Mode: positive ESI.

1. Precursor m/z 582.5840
539.536; 24
538.538; 147
537.534; 211 "C34H69N2O2+ loss of C2H7N"
327.326; 32
310.316; 32
300.312; 125
299.306; 371 "C18H39N2O+"
284.293; 26
283.286; 270
282.282; 999 "C18H36NO+"
281.297; 247 "C18H37N2+"
254.249; 34
249.246; 25
187.003; 24
Which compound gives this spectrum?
Tentatively N-[2-(hexadecanoylamino)ethyl]octadecanamide, CCCCCCCCCCCCCCCCCC(=O)NCCNC(=O)CCCCCCCCCCCCCCC or a related isomer (C36H72N2O2, [M+NH4]+). (p = 0.69). RT 9.9 min.
Candidates for C36H72N2O2 [M+NH4]+, with the chance of each: N-[2-(hexadecanoylamino)ethyl]octadecanamide, CCCCCCCCCCCCCCCCCC(=O)NCCNC(=O)CCCCCCCCCCCCCCC 0.69; other 0.31

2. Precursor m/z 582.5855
542.340; 24
541.339; 28
538.542; 60
537.532; 144 "C34H69N2O2+ loss of C2H7N"
429.225; 36
310.300; 28
300.312; 85
299.310; 389
284.283; 27
283.284; 272
282.281; 999 "C18H36NO+"
281.297; 393 "C18H37N2+"
166.095; 23
104.988; 26
Best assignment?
Tentatively N-[2-(hexadecanoylamino)ethyl]octadecanamide, CCCCCCCCCCCCCCCCCC(=O)NCCNC(=O)CCCCCCCCCCCCCCC or a related isomer (C36H72N2O2, [M+NH4]+). (p = 0.69). RT 9.9 min.
Candidates for C36H72N2O2 [M+NH4]+, with the chance of each: N-[2-(hexadecanoylamino)ethyl]octadecanamide, CCCCCCCCCCCCCCCCCC(=O)NCCNC(=O)CCCCCCCCCCCCCCC 0.69; other 0.31

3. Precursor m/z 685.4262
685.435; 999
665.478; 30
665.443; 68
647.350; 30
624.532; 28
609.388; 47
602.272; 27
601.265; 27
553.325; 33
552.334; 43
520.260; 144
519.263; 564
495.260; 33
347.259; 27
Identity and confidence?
Tentative composition C42H63NaO4P+. Another ion of the same compound would help confirm this. (p = 0.56). RT 10.0 min.

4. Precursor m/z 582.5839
540.983; 28
539.541; 29
538.543; 66
537.535; 180 "C34H69N2O2+ loss of C2H7N"
519.525; 39
300.311; 172
299.308; 506 "C18H39N2O+"
293.995; 35
283.285; 309
282.281; 999 "C18H36NO+"
281.297; 333 "C18H37N2+"
280.276; 28
254.252; 39
167.984; 27
What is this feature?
Tentatively N-[2-(hexadecanoylamino)ethyl]octadecanamide, CCCCCCCCCCCCCCCCCC(=O)NCCNC(=O)CCCCCCCCCCCCCCC or a related isomer (C36H72N2O2, [M+NH4]+). (p = 0.69). RT 10.0 min.
Candidates for C36H72N2O2 [M+NH4]+, with the chance of each: N-[2-(hexadecanoylamino)ethyl]octadecanamide, CCCCCCCCCCCCCCCCCC(=O)NCCNC(=O)CCCCCCCCCCCCCCC 0.69; other 0.31

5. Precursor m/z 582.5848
538.538; 92
537.537; 246 "C34H69N2O2+ loss of C2H7N"
520.518; 27
519.519; 27
347.289; 25
310.313; 33
300.310; 137
299.308; 528 "C18H39N2O+"
284.284; 58
283.284; 194
282.282; 999 "C18H36NO+"
281.297; 222 "C18H37N2+"
269.013; 26
100.867; 25
Annotation?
Likely N-[2-(hexadecanoylamino)ethyl]octadecanamide, CCCCCCCCCCCCCCCCCC(=O)NCCNC(=O)CCCCCCCCCCCCCCC or a close isomer (C36H72N2O2, [M+NH4]+). (p = 0.72). RT 10.0 min.
Candidates for C36H72N2O2 [M+NH4]+, with the chance of each: N-[2-(hexadecanoylamino)ethyl]octadecanamide, CCCCCCCCCCCCCCCCCC(=O)NCCNC(=O)CCCCCCCCCCCCCCC 0.72; other 0.28

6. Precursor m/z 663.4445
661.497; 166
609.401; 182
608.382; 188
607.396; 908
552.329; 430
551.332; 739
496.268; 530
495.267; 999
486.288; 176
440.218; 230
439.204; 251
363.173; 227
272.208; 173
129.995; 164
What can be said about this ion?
Tentative composition C42H64O4P+. This scan alone may not settle the call. RT 10.4 min.

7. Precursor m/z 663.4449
608.394; 187
607.389; 629 "C38H56O4P+ loss of C4H8"
581.437; 182
552.334; 155
551.327; 970 "C34H48O4P+"
497.279; 209 "C30H42O4P+"
496.266; 338
495.265; 999 "C30H40O4P+"
441.229; 177
440.206; 348
439.203; 608 "C26H32O4P+"
383.141; 335 "C22H24O4P+"
307.103; 150
186.132; 153
Best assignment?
Tentatively Tris(2,4-di-tert-butylphenyl)phosphate, CC(C)(C)c1ccc(OP(=O)(Oc2ccc(C(C)(C)C)cc2C(C)(C)C)Oc2ccc(C(C)(C)C)cc2C(C)(C)C)c(C(C)(C)C)c1 or a related isomer (C42H63O4P, [M+H]+). Class: Organic phosphoric acids and derivatives. (p = 0.57). RT 10.4 min.
Candidates for C42H63O4P [M+H]+, with the chance of each: Tris(2,4-di-tert-butylphenyl)phosphate, CC(C)(C)c1ccc(OP(=O)(Oc2ccc(C(C)(C)C)cc2C(C)(C)C)Oc2ccc(C(C)(C)C)cc2C(C)(C)C)c(C(C)(C)C)c1 0.43; other 0.57

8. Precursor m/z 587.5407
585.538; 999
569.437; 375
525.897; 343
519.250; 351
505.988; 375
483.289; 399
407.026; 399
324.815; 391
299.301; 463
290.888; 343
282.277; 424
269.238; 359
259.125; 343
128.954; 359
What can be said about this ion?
Tentative composition C36H72N2NaO2+. Another ion of the same compound would help confirm this. RT 10.4 min.

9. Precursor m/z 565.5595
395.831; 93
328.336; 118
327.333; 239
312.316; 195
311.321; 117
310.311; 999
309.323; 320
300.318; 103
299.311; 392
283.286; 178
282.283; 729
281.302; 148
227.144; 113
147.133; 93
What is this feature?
Composition C36H73N2O2+; not identified further. This scan alone may not settle the call. RT 10.4 min.

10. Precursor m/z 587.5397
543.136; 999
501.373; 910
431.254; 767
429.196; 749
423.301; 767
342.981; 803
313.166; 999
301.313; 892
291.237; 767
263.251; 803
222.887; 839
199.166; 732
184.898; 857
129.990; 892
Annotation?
Tentative composition C36H72N2NaO2+. Another ion of the same compound would help confirm this. RT 10.4 min.

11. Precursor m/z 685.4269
685.437; 999 "C42H63NaO4P+ (precursor)"
665.455; 18
664.450; 11
609.401; 18
608.469; 8
608.395; 19
554.338; 11
553.345; 30
552.331; 36
551.324; 11
497.274; 28 "C28H43NaO4P+"
496.268; 31
441.208; 8
439.198; 9 "C24H33NaO4P+"
Which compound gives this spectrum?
[M+Na]+ of C42H63O4P, probably Tris(2,4-di-tert-butylphenyl)phosphate, CC(C)(C)c1ccc(OP(=O)(Oc2ccc(C(C)(C)C)cc2C(C)(C)C)Oc2ccc(C(C)(C)C)cc2C(C)(C)C)c(C(C)(C)C)c1. Another ion of the same compound would help confirm this. (p = 0.73). RT 10.5 min.

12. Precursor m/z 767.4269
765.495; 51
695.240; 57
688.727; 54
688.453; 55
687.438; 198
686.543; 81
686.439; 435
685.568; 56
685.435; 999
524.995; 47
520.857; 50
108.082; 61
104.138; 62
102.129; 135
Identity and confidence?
Fragments with one fitting formula: 108.082 C7H10N+, 102.129 C6H16N+. RT 10.5 min.

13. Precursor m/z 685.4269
665.465; 348
610.406; 327
609.395; 457
608.403; 283
554.338; 218
553.338; 999
552.340; 283
497.277; 622
496.272; 962
495.271; 366 "C30H40O4P+"
441.218; 230
440.209; 488
439.212; 235
Best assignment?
[M+Na]+ of C42H63O4P; best candidate, uncertain: Tris(2,4-di-tert-butylphenyl)phosphate, CC(C)(C)c1ccc(OP(=O)(Oc2ccc(C(C)(C)C)cc2C(C)(C)C)Oc2ccc(C(C)(C)C)cc2C(C)(C)C)c(C(C)(C)C)c1. Another ion of the same compound would help confirm this. (p = 0.63). RT 10.5 min.

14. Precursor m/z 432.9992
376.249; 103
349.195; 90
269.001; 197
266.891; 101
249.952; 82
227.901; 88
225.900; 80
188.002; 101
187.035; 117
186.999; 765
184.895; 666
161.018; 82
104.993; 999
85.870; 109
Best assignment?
Probably not a sample metabolite as such: salt cluster ion, C10H15O10Na6+. This scan alone may not settle the call. (p = 0.78). RT 10.5 min.

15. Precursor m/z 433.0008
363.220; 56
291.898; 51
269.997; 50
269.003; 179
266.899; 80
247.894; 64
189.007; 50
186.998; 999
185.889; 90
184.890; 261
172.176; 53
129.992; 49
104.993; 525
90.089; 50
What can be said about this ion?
Probably not a sample metabolite as such: salt cluster ion, C10H15O10Na6+. This scan alone may not settle the call. (p = 0.83). RT 10.5 min.

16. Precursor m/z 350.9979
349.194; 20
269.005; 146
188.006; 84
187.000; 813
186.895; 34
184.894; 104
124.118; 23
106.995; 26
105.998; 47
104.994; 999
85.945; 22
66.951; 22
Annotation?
Probably not a sample metabolite as such: salt cluster ion, C8H12O8Na5+. This scan alone may not settle the call. (p = 0.95). RT 10.6 min.

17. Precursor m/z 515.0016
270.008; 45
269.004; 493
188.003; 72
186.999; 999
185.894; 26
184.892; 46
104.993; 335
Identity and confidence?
Probably not a sample metabolite as such: salt cluster ion, C12H18O12Na7+. (p = 0.65). RT 10.6 min.

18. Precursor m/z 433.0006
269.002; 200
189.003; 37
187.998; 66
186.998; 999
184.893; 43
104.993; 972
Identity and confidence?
Probably not a sample metabolite as such: salt cluster ion, C10H15O10Na6+. (p = 0.68). RT 10.6 min.

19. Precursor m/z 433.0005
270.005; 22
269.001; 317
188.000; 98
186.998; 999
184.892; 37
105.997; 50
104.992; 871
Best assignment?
Probably not a sample metabolite as such: salt cluster ion, C10H15O10Na6+. (p = 0.68). RT 10.6 min.

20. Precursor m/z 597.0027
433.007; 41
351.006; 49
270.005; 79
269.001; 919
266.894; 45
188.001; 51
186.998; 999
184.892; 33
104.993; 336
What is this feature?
Probably not a sample metabolite as such: salt cluster ion, C14H21O14Na8+. This scan alone may not settle the call. (p = 0.84). RT 10.6 min.

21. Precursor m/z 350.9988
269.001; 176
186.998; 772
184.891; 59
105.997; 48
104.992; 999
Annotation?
Probably not a sample metabolite as such: salt cluster ion, C8H12O8Na5+. (p = 0.97). RT 10.6 min.

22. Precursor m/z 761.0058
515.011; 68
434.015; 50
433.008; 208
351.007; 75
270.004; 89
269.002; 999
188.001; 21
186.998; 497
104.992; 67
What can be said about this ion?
Probably not a sample metabolite as such: salt cluster ion, C18H27O18Na10+. (p = 0.63). RT 10.6 min.

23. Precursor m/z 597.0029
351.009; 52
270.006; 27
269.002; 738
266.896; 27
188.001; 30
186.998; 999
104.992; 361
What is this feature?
Probably not a sample metabolite as such: salt cluster ion, C14H21O14Na8+. This scan alone may not settle the call. (p = 0.84). RT 10.7 min.

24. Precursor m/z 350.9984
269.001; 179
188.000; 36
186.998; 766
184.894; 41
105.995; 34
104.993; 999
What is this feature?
Probably not a sample metabolite as such: salt cluster ion, C8H12O8Na5+. (p = 0.97). RT 10.7 min.

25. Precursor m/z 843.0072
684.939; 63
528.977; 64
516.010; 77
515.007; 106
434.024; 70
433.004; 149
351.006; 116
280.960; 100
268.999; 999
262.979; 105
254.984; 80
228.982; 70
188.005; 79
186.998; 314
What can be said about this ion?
Probably not a sample metabolite as such: salt cluster ion, C20H30O20Na11+. This scan alone may not settle the call. (p = 0.57). RT 10.7 min.

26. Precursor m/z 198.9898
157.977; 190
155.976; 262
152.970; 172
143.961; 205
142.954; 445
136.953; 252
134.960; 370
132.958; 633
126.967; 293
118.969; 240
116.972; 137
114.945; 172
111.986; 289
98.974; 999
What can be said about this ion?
Tentative formulas, best first: C7H4ClN2O3+ 0.08. RT 10.8 min.

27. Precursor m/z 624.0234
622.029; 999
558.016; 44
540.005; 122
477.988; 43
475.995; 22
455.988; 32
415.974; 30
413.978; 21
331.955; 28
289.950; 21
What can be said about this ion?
Likely inorganic or metal-containing ion. This scan alone may not settle the call. (p = 0.68). RT 11.0 min.

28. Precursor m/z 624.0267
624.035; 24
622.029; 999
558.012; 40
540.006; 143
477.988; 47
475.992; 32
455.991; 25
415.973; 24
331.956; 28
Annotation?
Likely inorganic or metal-containing ion. This scan alone may not settle the call. (p = 0.52). RT 11.0 min.

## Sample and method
Mass spectrometer: impact
Preparation in this study: Sea surface water extracted on C18 or carbon solid phase; aerosol collected as sea spray; injections of 5-20 uL; reversed-phase LC on Bruker maXis Impact QTOF.
Run details: method: injection 20 uL; extract: C18 solid-phase filter; material: sea surface water
Dataset: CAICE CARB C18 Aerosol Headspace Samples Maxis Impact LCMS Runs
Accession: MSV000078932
